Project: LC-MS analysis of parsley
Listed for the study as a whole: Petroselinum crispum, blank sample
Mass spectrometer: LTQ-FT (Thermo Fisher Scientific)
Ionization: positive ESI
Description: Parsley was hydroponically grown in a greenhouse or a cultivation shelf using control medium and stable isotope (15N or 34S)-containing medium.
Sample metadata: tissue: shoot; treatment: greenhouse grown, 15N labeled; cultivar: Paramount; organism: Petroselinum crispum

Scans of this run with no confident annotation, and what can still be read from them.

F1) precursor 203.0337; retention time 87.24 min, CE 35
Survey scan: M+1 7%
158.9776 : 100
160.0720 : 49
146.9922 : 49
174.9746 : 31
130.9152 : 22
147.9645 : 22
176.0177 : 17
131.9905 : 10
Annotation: Best ion formula, uncertain: C11H7O4+. A better scan would help confirm this. Some main peaks are unassigned, so the spectrum may be mixed.

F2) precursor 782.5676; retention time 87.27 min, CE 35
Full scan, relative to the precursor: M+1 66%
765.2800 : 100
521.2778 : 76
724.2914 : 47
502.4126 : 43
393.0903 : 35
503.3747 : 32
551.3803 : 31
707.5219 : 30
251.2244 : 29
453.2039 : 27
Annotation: Best ion formula, uncertain: C44H81NO8P+. A better scan would help confirm this.

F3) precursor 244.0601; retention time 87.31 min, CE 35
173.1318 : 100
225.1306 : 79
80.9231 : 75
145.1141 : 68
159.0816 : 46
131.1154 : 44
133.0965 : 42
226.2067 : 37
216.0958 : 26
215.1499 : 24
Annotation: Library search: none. Formula: undetermined.

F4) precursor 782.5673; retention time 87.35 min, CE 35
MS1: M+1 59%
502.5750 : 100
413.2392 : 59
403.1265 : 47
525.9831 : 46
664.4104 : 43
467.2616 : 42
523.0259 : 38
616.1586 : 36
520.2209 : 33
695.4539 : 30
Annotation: Best ion formula, uncertain: C44H81NO8P+. A better scan would help confirm this. Some main peaks are unassigned, so the spectrum may be mixed.

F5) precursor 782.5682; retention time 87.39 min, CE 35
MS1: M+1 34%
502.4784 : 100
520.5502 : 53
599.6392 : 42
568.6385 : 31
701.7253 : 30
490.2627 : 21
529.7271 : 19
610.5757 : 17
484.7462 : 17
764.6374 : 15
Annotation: Best ion formula, uncertain: C44H81NO8P+.

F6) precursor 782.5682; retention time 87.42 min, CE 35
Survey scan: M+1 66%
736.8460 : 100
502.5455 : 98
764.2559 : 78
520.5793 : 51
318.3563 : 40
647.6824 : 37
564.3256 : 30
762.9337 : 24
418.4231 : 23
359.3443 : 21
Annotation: Best ion formula, uncertain: C44H81NO8P+. Some main peaks are unassigned, so the spectrum may be mixed.

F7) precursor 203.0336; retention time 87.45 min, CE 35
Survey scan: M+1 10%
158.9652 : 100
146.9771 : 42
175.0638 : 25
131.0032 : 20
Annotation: Best ion formula, uncertain: C11H7O4+. A better scan would help confirm this. Some main peaks are unassigned, so the spectrum may be mixed.

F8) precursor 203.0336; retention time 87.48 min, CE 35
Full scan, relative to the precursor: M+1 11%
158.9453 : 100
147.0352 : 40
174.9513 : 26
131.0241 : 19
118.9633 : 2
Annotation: Best ion formula, uncertain: C11H7O4+. A better scan would help confirm this. Some main peaks are unassigned, so the spectrum may be mixed.

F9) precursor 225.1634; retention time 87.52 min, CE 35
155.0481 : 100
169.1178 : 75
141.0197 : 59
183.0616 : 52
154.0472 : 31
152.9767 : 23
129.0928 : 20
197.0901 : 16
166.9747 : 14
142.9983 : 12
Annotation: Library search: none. Formula: undetermined.

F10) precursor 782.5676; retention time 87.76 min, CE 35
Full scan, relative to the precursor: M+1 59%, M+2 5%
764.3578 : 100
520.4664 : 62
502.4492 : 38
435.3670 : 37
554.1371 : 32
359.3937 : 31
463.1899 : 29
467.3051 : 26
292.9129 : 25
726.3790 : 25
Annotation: Best ion formula, uncertain: C44H81NO8P+. A better scan would help confirm this. Some main peaks are unassigned, so the spectrum may be mixed.

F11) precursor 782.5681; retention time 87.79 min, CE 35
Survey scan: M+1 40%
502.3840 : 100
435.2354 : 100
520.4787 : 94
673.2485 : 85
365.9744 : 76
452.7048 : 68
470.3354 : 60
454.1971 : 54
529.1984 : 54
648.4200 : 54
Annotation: Best ion formula, uncertain: C44H81NO8P+. Some main peaks are unassigned, so the spectrum may be mixed.

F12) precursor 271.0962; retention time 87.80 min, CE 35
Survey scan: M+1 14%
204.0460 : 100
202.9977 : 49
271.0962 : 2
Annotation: Composition C16H15O4+; not identified further. A better scan would help confirm this. Some main peaks are unassigned, so the spectrum may be mixed.

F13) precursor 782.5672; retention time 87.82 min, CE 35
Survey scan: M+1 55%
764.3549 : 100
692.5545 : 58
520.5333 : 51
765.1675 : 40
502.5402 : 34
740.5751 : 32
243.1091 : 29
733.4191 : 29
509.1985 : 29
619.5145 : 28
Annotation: Best ion formula, uncertain: C44H81NO8P+. A better scan would help confirm this. Some main peaks are unassigned, so the spectrum may be mixed.

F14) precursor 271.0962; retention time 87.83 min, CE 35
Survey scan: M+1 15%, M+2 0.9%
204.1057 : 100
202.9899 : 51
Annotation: Composition C16H15O4+; not identified further. A better scan would help confirm this. Some main peaks are unassigned, so the spectrum may be mixed.

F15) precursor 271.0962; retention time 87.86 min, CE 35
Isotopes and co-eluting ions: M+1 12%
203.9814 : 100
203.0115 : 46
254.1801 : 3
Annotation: Composition C16H15O4+; not identified further. A better scan would help confirm this. Some main peaks are unassigned, so the spectrum may be mixed.

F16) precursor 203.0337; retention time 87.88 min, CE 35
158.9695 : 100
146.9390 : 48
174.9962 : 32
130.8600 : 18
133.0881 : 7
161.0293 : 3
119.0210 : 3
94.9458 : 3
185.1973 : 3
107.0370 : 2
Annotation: Likely inorganic or metal-containing ion. A better scan would help confirm this.

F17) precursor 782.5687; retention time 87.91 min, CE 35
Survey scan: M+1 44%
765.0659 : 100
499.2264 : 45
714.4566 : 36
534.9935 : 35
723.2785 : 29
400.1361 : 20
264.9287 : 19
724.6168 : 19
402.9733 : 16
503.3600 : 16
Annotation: Best ion formula, uncertain: C44H81NO8P+. A better scan would help confirm this. Some main peaks are unassigned, so the spectrum may be mixed.

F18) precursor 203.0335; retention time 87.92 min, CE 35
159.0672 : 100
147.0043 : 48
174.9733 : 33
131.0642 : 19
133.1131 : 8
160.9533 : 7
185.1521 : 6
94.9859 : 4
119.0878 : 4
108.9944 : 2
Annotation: Likely inorganic or metal-containing ion. A better scan would help confirm this. The spectrum may be mixed.

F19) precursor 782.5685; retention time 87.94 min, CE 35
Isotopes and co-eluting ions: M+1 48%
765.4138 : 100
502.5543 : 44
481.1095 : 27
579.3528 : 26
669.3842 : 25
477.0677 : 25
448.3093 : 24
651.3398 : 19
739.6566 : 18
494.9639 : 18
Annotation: Best ion formula, uncertain: C44H81NO8P+. Some main peaks are unassigned, so the spectrum may be mixed.

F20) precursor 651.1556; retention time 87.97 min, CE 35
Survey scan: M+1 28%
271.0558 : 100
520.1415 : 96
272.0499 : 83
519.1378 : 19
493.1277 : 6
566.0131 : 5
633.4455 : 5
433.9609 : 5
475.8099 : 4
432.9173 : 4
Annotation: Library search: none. Ranked ion formulas (unconfirmed): C21H37N2O17P2+ (69% of fragment height).

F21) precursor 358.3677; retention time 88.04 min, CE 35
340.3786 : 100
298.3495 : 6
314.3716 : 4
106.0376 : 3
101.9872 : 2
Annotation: Best ion formula, uncertain: C22H48NO2+. Some main peaks are unassigned, so the spectrum may be mixed.

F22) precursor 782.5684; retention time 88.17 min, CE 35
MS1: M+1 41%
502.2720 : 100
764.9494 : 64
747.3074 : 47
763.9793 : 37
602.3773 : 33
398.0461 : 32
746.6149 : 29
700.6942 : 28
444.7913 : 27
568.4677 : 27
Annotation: Best ion formula, uncertain: C44H81NO8P+. Some main peaks are unassigned, so the spectrum may be mixed.

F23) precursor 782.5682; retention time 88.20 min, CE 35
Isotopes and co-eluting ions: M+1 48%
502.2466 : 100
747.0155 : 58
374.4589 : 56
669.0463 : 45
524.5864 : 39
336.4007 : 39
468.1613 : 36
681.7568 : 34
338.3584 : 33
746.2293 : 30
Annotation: Best ion formula, uncertain: C44H81NO8P+. Some main peaks are unassigned, so the spectrum may be mixed.

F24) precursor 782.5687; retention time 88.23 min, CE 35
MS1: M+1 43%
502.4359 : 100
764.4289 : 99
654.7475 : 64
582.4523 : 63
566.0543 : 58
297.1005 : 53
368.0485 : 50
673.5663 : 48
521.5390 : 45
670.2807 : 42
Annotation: A weak lead: PC 36:4, C44H80NO8P, [M+H]+.

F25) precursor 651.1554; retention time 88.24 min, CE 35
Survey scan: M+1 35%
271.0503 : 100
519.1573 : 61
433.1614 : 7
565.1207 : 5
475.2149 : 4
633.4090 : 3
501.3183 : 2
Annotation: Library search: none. Ranked ion formulas (unconfirmed): C21H37N2O17P2+ (86% of fragment height).

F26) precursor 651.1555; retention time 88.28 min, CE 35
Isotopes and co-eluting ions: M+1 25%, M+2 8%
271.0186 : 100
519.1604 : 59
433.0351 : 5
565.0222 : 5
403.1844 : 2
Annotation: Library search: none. Ranked ion formulas (unconfirmed): C21H37N2O17P2+ (80% of fragment height). If right, neutral C21H36N2O17P2, [M+H]+.

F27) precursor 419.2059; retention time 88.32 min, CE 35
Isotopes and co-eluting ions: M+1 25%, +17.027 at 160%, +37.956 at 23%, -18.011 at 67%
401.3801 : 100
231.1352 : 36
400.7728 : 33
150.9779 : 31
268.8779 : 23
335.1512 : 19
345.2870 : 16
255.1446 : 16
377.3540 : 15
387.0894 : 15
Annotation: Best ion formula, uncertain: C23H31O7+. Some main peaks are unassigned, so the spectrum may be mixed.

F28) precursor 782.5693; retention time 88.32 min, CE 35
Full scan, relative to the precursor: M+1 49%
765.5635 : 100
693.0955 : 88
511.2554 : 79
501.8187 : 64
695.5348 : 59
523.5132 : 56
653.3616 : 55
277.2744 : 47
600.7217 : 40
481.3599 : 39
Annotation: Best ion formula, uncertain: C44H81NO8P+. Some main peaks are unassigned, so the spectrum may be mixed.

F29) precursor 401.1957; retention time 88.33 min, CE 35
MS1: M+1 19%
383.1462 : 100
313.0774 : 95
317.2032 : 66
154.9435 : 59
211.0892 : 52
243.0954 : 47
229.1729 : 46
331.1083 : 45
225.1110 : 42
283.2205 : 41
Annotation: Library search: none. Formula: undetermined.

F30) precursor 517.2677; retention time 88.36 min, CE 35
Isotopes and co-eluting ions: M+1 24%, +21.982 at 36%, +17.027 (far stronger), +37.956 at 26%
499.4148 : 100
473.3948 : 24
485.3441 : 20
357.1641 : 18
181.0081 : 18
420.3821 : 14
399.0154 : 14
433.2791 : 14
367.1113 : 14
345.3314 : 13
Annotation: Best ion formula, uncertain: C24H47KO7P+. This ion alone may not settle the call. Some main peaks are unassigned, so the spectrum may be mixed.

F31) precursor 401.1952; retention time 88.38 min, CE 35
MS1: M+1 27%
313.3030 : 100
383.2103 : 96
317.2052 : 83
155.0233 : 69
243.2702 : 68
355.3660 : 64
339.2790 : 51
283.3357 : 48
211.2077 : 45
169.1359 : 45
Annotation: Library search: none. Formula: undetermined.

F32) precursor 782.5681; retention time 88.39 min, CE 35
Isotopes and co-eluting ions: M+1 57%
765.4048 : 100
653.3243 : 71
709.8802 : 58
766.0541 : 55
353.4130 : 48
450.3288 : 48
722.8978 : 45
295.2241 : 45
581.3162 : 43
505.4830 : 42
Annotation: Best ion formula, uncertain: C44H81NO8P+. Some main peaks are unassigned, so the spectrum may be mixed.

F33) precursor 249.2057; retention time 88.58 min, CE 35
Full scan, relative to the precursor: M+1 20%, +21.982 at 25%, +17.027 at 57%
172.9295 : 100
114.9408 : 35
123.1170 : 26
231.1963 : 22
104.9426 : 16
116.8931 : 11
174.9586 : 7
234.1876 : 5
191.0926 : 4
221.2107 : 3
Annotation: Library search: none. Formula: undetermined. Precursor loses H2O to 231.1963.

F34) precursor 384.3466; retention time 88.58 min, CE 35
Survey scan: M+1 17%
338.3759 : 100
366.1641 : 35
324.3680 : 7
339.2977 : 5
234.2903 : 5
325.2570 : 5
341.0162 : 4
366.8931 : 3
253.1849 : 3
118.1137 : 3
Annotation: Composition C23H46NO3+; not identified further. A better scan would help confirm this. Some main peaks are unassigned, so the spectrum may be mixed.
